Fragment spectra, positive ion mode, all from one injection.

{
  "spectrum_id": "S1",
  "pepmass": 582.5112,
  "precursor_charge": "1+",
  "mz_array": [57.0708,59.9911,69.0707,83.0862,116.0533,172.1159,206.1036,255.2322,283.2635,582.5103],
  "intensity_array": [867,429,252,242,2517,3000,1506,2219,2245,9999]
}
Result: By mass alone: 83.0862 C6H11+, 69.0707 C5H9+, 57.0708 C4H9+. Formula: undetermined. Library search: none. Elutes at 45 s.

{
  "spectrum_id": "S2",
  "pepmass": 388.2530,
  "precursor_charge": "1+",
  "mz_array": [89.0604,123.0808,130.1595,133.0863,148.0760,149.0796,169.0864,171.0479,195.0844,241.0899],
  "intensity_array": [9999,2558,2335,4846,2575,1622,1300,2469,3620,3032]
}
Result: Tentative composition C16H38NO9+. A better scan would help confirm this. Confidence 0.81. Elutes at 445 s.
Fragment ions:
m/z 89.0604 C4H9O2+
m/z 123.0808 C8H11O+
m/z 133.0863 C6H13O3+
m/z 169.0864 C9H13O3+

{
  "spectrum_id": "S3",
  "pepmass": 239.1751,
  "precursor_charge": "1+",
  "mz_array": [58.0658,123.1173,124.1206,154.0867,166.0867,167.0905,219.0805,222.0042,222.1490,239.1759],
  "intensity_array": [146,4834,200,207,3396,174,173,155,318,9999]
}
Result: [M+H]+ of C13H22N2O2; best candidate, uncertain: 1-(2,2,6,6-tetramethylpiperidin-4-yl)pyrrolidine-2,5-dione, CC1(C)CC(N2C(=O)CCC2=O)CC(C)(C)N1. Confidence 0.54. Elutes at 271 s.
Ranked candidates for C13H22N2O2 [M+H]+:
0.54 1-(2,2,6,6-tetramethylpiperidin-4-yl)pyrrolidine-2,5-dione, CC1(C)CC(N2C(=O)CCC2=O)CC(C)(C)N1
0.46 something else
Fragment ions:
m/z 123.1173 C9H15+ (loss of C4H8N2O2)
m/z 154.0867 C8H12NO2+ (loss of C5H11N)
m/z 166.0867 C9H12NO2+ (loss of C4H11N)
m/z 239.1759 C13H23N2O2+ (precursor)

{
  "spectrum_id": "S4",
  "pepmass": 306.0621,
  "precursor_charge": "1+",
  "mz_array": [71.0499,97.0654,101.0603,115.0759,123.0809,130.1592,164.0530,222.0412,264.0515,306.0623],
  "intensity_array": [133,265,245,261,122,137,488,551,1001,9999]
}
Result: Tentative composition C15H16NO2S2+. Confidence 0.57. Elutes at 426 s.
Ranked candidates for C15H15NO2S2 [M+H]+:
0.17 CC(=O)C(C(C)=O)=C1SC=C(N(C)c2ccccc2)S1 (in silico)
0.83 something else
Fragment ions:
m/z 71.0499 C4H7O+
m/z 97.0654 C6H9O+
m/z 101.0603 C5H9O2+
m/z 115.0759 C6H11O2+ (loss of C9H5NS2)
m/z 123.0809 C8H11O+ (loss of C7H5NOS2)
m/z 164.0530 C9H10NS+ (loss of C6H6O2S)
m/z 222.0412 C11H12NS2+ (loss of C4H4O2)
m/z 264.0515 C13H14NOS2+ (loss of C2H2O)
m/z 306.0623 C15H16NO2S2+ (precursor)

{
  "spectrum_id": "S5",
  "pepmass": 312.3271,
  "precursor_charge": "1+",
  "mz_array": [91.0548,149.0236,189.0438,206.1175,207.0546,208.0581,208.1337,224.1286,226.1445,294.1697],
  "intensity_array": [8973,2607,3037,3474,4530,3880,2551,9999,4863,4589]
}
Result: By mass alone: 91.0548 C7H7+. Formula: undetermined. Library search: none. Elutes at 89 s.

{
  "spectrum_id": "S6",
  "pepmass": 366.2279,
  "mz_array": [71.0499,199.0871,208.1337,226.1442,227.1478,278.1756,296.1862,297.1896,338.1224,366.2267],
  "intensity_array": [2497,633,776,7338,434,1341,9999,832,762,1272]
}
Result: Tentative composition C20H32NO5+. Confidence 0.66. Elutes at 445 s.
Fragment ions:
m/z 71.0499 C4H7O+
m/z 208.1337 C12H18NO2+ (loss of C8H14O3)
m/z 226.1442 C12H20NO3+ (loss of C8H12O2)
m/z 278.1756 C16H24NO3+ (loss of C4H8O2)
m/z 296.1862 C16H26NO4+ (loss of C4H6O)
m/z 366.2267 C20H32NO5+ (precursor)

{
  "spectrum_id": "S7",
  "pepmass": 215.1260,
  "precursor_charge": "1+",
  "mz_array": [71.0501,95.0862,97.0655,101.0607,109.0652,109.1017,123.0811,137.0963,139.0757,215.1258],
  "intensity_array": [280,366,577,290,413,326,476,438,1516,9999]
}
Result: Formula: undetermined. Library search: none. Elutes at 413 s.

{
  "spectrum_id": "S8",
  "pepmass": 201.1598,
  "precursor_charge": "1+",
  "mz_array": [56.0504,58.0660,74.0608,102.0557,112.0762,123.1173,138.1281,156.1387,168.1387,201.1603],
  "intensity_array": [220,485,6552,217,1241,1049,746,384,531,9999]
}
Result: [M+H]+ of C10H20N2O2, probably N-(1-hydroxy-2,2,6,6-tetramethylpiperidin-4-yl)formamide, CC1(C)CC(NC=O)CC(C)(C)N1O. Confidence 0.75. Elutes at 291 s.
Ranked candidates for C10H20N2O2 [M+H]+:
0.75 N-(1-hydroxy-2,2,6,6-tetramethylpiperidin-4-yl)formamide, CC1(C)CC(NC=O)CC(C)(C)N1O
0.25 something else
Fragment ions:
m/z 58.0660 C3H8N+ (loss of C7H13NO2)
m/z 74.0608 C3H8NO+ (loss of C7H13NO)
m/z 112.0762 C6H10NO+ (loss of C4H11NO)
m/z 123.1173 C9H15+ (loss of CH6N2O2)
m/z 138.1281 C9H16N+ (loss of CH5NO2)
m/z 156.1387 C9H18NO+ (loss of CH3NO)
m/z 201.1603 C10H21N2O2+ (precursor)

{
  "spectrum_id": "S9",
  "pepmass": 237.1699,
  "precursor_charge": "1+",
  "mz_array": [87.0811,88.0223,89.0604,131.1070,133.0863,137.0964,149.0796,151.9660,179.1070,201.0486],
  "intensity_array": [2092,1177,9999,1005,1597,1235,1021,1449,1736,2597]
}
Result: [M+H]+ of C11H24O5; best candidate, uncertain: 2-[2-[2-(2-propoxyethoxy)ethoxy]ethoxy]ethanol, CCCOCCOCCOCCOCCO. Likely class: Organooxygen compounds. Confidence 0.64. Elutes at 472 s.
Ranked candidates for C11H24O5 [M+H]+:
0.64 2-[2-[2-(2-propoxyethoxy)ethoxy]ethoxy]ethanol, CCCOCCOCCOCCOCCO
0.36 something else
Fragment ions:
m/z 87.0811 C5H11O+ (loss of C6H14O4)
m/z 89.0604 C4H9O2+ (loss of C7H16O3)
m/z 131.1070 C7H15O2+ (loss of C4H10O3)
m/z 133.0863 C6H13O3+ (loss of C5H12O2)
m/z 137.0964 C9H13O+ (loss of C2H12O4)

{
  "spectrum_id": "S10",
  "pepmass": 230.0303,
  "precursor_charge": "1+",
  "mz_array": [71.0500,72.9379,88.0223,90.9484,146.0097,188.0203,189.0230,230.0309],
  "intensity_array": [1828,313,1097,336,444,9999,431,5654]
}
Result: Tentative composition C9H12NO2S2+. Confidence 0.53. Elutes at 154 s.
Ranked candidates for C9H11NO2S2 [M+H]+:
0.13 CC(=O)C(C(C)=O)=C1SCC(=S)N1C (in silico)
0.87 something else
Fragment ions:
m/z 71.0500 C4H7O+ (loss of C5H5NOS2)
m/z 88.0223 C3H6NS+ (loss of C6H6O2S)
m/z 146.0097 C5H8NS2+ (loss of C4H4O2)
m/z 188.0203 C7H10NOS2+ (loss of C2H2O)
m/z 230.0309 C9H12NO2S2+ (precursor)

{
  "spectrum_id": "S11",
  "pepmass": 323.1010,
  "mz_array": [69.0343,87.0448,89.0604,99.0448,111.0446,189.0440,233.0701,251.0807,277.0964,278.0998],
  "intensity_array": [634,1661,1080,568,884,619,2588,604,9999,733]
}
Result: Likely metal adduct ion. Confidence 0.51. Elutes at 317 s.

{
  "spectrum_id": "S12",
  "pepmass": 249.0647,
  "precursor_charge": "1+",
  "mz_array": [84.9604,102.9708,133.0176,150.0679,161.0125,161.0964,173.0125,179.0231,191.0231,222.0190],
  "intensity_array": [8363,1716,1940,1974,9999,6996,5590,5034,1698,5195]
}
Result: Reads as calcium adduct ion (CaC9H16NO3Na+). Confidence 0.63. Elutes at 85 s.

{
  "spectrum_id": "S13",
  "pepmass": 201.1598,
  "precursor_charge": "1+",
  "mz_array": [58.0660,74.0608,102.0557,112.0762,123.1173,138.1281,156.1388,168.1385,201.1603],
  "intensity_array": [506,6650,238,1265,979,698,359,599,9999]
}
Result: [M+H]+ of C10H20N2O2, probably N-(1-hydroxy-2,2,6,6-tetramethylpiperidin-4-yl)formamide, CC1(C)CC(NC=O)CC(C)(C)N1O. Confidence 0.75. Elutes at 319 s.
Ranked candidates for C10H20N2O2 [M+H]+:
0.75 N-(1-hydroxy-2,2,6,6-tetramethylpiperidin-4-yl)formamide, CC1(C)CC(NC=O)CC(C)(C)N1O
0.25 something else
Fragment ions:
m/z 58.0660 C3H8N+ (loss of C7H13NO2)
m/z 74.0608 C3H8NO+ (loss of C7H13NO)
m/z 112.0762 C6H10NO+ (loss of C4H11NO)
m/z 123.1173 C9H15+ (loss of CH6N2O2)
m/z 138.1281 C9H16N+ (loss of CH5NO2)
m/z 156.1388 C9H18NO+ (loss of CH3NO)
m/z 201.1603 C10H21N2O2+ (precursor)

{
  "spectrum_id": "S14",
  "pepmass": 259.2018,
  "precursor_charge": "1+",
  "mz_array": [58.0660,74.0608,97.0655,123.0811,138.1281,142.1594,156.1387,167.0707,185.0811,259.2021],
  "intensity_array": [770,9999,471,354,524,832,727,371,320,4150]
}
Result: Likely formula C13H26N2O3 ([M+H]+, ion C13H27N2O3+). Confidence 0.75. Elutes at 472 s.
Fragment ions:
m/z 58.0660 C3H8N+
m/z 74.0608 C3H8NO+ (loss of C10H19NO2)
m/z 97.0655 C6H9O+ (loss of C7H18N2O2)
m/z 138.1281 C9H16N+ (loss of C4H11NO3)
m/z 142.1594 C9H20N+ (loss of C4H7NO3)
m/z 156.1387 C9H18NO+ (loss of C4H9NO2)
m/z 259.2021 C13H27N2O3+ (precursor)

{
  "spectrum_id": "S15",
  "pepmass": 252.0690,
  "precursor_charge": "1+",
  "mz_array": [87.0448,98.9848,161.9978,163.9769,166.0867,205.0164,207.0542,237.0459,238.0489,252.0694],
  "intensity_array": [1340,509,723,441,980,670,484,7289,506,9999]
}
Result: Reads as iron adduct ion (FeC11H18NO2+). Confidence 0.61. Elutes at 200 s.

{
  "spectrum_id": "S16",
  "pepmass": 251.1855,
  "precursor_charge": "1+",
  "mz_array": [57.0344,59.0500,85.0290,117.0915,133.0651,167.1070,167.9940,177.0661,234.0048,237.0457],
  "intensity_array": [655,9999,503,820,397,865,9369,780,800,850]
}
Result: Likely formula C12H26O5 ([M+H]+, ion C12H27O5+). Likely class: Organooxygen compounds. Confidence 0.86. Elutes at 465 s.
Ranked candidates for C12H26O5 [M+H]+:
0.49 Tetrapropylene glycol, CC(O)COC(C)COC(C)COC(C)CO
0.06 CC(O)COCC(C)OC(C)COCC(C)O
0.04 CC(O)COC(C)COCC(C)OCC(C)O
0.41 something else
Fragment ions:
m/z 57.0344 C3H5O+ (loss of C9H22O4)
m/z 59.0500 C3H7O+ (loss of C9H20O4)
m/z 85.0290 C4H5O2+ (loss of C8H22O3)
m/z 117.0915 C6H13O2+ (loss of C6H14O3)
m/z 167.1070 C10H15O2+ (loss of C2H12O3)

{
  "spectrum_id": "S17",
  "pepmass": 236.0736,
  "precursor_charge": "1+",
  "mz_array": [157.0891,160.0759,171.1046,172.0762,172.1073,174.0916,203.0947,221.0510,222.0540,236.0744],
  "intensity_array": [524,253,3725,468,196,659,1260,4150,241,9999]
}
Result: [M+H]+ of C12H13NO2S; best candidate, uncertain: 5-(dimethylamino)naphthalene-1-sulfinic acid, CN(C)c1cccc2c(S(=O)O)cccc12. Likely class: Naphthalenes. Confidence 0.54. Elutes at 283 s.
Ranked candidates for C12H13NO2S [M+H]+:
0.54 5-(dimethylamino)naphthalene-1-sulfinic acid, CN(C)c1cccc2c(S(=O)O)cccc12
0.46 something else
Fragment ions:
m/z 157.0891 C11H11N+•
m/z 160.0759 C10H10NO+ (loss of C2H4OS)
m/z 171.1046 C12H13N+•
m/z 172.0762 C11H10NO+ (loss of CH4OS)
m/z 174.0916 C11H12NO+ (loss of CH2OS)
m/z 203.0947 C12H13NO2+•
m/z 221.0510 C11H11NO2S+•
m/z 236.0744 C12H14NO2S+ (precursor)

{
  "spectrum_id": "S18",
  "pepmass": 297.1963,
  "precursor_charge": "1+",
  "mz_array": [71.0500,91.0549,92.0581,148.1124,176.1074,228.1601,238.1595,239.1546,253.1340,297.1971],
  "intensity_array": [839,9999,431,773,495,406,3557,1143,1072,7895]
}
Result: Likely formula C19H24N2O ([M+H]+, ion C19H25N2O+). Confidence 0.88. Elutes at 457 s.
Fragment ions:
m/z 71.0500 C4H7O+
m/z 91.0549 C7H7+
m/z 148.1124 C10H14N+ (loss of C9H11NO)
m/z 176.1074 C11H14NO+ (loss of C8H11N)
m/z 238.1595 C17H20N+ (loss of C2H5NO)
m/z 239.1546 C16H19N2+ (loss of C3H6O)
m/z 253.1340 C16H17N2O+ (loss of C3H8)
m/z 297.1971 C19H25N2O+ (precursor)

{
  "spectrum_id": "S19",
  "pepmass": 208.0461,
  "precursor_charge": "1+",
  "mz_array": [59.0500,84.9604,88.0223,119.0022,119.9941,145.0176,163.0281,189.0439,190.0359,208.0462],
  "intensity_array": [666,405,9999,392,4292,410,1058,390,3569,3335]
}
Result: Likely formula C7H13NO2S2 ([M+H]+, ion C7H14NO2S2+). Confidence 0.81. Elutes at 226 s.
Ranked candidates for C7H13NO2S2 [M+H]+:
0.07 CC(CSC(=S)N(C)C)C(=O)O (in silico)
0.03 2-(dimethylcarbamothioylsulfanyl)butanoic acid, CCC(SC(=S)N(C)C)C(=O)O
0.90 something else
Fragment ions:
m/z 59.0500 C3H7O+ (loss of C4H7NOS2)
m/z 88.0223 C3H6NS+ (loss of C4H8O2S)
m/z 119.9941 C3H6NS2+ (loss of C4H8O2)
m/z 190.0359 C7H12NOS2+ (loss of H2O)
m/z 208.0462 C7H14NO2S2+ (precursor)

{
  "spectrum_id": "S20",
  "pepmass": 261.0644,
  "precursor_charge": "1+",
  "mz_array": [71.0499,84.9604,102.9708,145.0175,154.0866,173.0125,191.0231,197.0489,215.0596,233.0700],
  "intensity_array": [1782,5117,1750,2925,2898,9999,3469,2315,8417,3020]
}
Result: Reads as calcium adduct ion (CaC9H17O6+). Confidence 0.60. Elutes at 154 s.

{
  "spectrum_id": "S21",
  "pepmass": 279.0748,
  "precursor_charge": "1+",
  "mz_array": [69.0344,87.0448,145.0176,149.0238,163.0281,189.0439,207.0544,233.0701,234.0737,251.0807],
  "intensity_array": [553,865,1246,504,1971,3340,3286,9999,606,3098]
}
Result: Likely metal adduct ion. Confidence 0.60. Elutes at 292 s.

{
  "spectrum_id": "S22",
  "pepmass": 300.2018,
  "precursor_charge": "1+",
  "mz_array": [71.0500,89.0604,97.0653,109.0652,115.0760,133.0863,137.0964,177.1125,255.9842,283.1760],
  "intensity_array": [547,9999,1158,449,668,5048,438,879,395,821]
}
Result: [M+NH4]+ of C12H26O7, probably Hexaethylene glycol, OCCOCCOCCOCCOCCOCCO. Likely class: Organooxygen compounds. Confidence 0.87. Elutes at 469 s.
Ranked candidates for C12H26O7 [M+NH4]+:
0.87 Hexaethylene glycol, OCCOCCOCCOCCOCCOCCO
0.13 something else
Fragment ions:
m/z 71.0500 C4H7O+
m/z 89.0604 C4H9O2+ from *CCOCCO
m/z 97.0653 C6H9O+
m/z 109.0652 C7H9O+ (loss of C5H21NO6)
m/z 115.0760 C6H11O2+ (loss of C6H19NO5)
m/z 133.0863 C6H13O3+ from *CCOCCOCCO
m/z 137.0964 C9H13O+ (loss of C3H17NO6)
m/z 283.1760 C12H27O7+ (loss of NH3)

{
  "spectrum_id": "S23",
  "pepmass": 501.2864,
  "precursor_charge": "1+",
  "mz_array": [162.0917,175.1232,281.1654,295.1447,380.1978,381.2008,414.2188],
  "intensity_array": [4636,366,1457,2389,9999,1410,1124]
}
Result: Likely formula C30H36N4O3 ([M+H]+, ion C30H37N4O3+). Confidence 0.70. Elutes at 479 s.
Fragment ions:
m/z 162.0917 C10H12NO+
m/z 281.1654 C18H21N2O+
m/z 295.1447 C18H19N2O2+
m/z 380.1978 C22H26N3O3+ (loss of C8H11N)
m/z 414.2188 C26H28N3O2+ (loss of C4H9NO)

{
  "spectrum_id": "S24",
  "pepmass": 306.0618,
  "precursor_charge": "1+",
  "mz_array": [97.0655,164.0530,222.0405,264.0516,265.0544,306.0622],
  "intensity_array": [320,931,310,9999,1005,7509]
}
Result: Neutral losses: C2H2O to 264.0516. Candidate ion formulas, none certain: C14H12NO7+ 0.66. If right, neutral C14H11NO7, [M+H]+. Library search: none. Elutes at 482 s.

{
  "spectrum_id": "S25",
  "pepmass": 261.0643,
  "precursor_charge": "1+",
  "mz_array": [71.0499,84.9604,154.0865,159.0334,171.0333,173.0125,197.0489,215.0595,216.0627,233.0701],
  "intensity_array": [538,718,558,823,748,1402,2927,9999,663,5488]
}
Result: Likely metal adduct ion. Confidence 0.62. Elutes at 240 s.

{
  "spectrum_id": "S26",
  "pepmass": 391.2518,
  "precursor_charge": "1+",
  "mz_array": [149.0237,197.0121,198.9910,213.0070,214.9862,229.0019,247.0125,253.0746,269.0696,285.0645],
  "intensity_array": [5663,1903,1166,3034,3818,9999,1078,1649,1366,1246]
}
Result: Formula: undetermined. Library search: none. Elutes at 44 s.

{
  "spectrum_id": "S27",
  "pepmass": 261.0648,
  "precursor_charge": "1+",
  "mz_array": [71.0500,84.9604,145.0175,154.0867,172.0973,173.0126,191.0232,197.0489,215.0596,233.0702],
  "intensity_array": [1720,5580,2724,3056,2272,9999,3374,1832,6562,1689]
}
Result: Reads as calcium adduct ion (CaC9H17O6+). Confidence 0.60. Elutes at 114 s.

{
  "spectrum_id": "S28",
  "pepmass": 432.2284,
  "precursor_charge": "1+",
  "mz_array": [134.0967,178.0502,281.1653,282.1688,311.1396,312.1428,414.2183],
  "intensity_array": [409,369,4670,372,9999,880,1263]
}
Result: Tentative composition C26H30N3O3+. Confidence 0.65. Elutes at 480 s.
Fragment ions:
m/z 134.0967 C9H12N+
m/z 281.1653 C18H21N2O+ (loss of C8H9NO2)
m/z 311.1396 C18H19N2O3+ (loss of C8H11N)
m/z 414.2183 C26H28N3O2+ (loss of H2O)

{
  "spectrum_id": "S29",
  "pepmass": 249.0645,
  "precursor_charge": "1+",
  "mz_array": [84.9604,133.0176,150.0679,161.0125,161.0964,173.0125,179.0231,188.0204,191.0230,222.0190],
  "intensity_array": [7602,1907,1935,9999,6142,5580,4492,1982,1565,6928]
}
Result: Reads as calcium adduct ion (CaC9H16NO3Na+). Confidence 0.63. Elutes at 154 s.

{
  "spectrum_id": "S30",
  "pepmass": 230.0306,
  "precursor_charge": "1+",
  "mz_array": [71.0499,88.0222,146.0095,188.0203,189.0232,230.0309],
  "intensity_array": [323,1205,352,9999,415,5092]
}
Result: Tentative composition C9H12NO2S2+. Confidence 0.53. Elutes at 208 s.
Fragment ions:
m/z 88.0222 C3H6NS+ (loss of C6H6O2S)
m/z 188.0203 C7H10NOS2+ (loss of C2H2O)
m/z 230.0309 C9H12NO2S2+ (precursor)

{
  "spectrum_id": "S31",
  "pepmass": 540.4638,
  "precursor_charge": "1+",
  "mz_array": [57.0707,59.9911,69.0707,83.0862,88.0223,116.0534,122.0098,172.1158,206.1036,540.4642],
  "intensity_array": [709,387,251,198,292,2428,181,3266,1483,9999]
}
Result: By mass alone: 83.0862 C6H11+, 69.0707 C5H9+, 57.0707 C4H9+. Formula: undetermined. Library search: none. Elutes at 44 s.

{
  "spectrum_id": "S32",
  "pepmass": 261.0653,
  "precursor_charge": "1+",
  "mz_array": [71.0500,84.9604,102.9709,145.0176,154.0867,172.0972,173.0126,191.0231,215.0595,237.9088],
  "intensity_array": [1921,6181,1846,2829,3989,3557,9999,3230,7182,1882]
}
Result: Reads as calcium adduct ion (CaC9H17O6+). Confidence 0.60. Elutes at 79 s.

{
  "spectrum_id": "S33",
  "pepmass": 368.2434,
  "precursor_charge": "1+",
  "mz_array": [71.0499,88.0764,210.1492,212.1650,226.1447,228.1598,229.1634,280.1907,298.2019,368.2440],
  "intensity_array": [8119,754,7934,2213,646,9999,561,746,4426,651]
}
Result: Likely formula C20H33NO5 ([M+H]+, ion C20H34NO5+). Confidence 0.76. Elutes at 432 s.
Fragment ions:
m/z 71.0499 C4H7O+
m/z 88.0764 C4H10NO+
m/z 210.1492 C12H20NO2+ (loss of C8H14O3)
m/z 212.1650 C12H22NO2+ (loss of C8H12O3)
m/z 226.1447 C12H20NO3+ (loss of C8H14O2)
m/z 228.1598 C12H22NO3+ (loss of C8H12O2)
m/z 298.2019 C16H28NO4+ (loss of C4H6O)
m/z 368.2440 C20H34NO5+ (precursor)

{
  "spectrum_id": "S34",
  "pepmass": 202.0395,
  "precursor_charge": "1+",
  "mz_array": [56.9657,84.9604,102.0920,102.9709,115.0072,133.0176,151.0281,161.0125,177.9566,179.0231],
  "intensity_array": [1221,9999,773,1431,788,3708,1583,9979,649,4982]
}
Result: Reads as calcium adduct ion (CaC6H12NO4+). Confidence 0.94. Elutes at 51 s.

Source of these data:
Source given for the study: environmental samples
Method: hydroxyl derivatization
Study: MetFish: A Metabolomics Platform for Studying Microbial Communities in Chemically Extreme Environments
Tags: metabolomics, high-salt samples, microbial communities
